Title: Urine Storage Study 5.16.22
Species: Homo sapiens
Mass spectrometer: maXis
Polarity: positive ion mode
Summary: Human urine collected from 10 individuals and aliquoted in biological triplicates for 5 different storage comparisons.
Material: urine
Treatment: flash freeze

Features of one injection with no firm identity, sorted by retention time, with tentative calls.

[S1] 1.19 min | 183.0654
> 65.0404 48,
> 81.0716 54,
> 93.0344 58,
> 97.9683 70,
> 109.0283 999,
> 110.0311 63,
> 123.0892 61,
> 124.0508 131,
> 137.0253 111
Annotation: Ion formula probably C9H11O4+. Possibly formed in the source.

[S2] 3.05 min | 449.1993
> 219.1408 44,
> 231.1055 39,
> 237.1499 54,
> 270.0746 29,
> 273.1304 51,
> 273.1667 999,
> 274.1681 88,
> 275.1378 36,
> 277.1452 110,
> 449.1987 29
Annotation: Neutral losses: C6H8O6 to 273.1667. C18H34NaO11+; most likely C18H34O11 as [M+Na]+. No structure assigned. This scan alone may not settle the call.

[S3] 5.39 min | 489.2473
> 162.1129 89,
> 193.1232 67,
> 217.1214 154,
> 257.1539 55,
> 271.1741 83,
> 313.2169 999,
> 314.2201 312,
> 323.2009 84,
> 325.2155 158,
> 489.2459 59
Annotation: Main product ions: 325.2155 C22H29O2+, 323.2009 C22H27O2+, 313.2169 C21H29O2+, 257.1539 C17H21O2+, 217.1214 C14H17O2+, 193.1232 C12H17O2+. Ion formula probably C27H37O8+.

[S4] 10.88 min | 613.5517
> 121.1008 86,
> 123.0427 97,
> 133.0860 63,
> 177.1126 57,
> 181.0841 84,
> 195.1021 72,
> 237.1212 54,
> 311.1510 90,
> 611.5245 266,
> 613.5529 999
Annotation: Low-mass fragments fit 133.0860 C6H13O3+, 121.1008 C9H13+. No formula scored well. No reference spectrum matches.
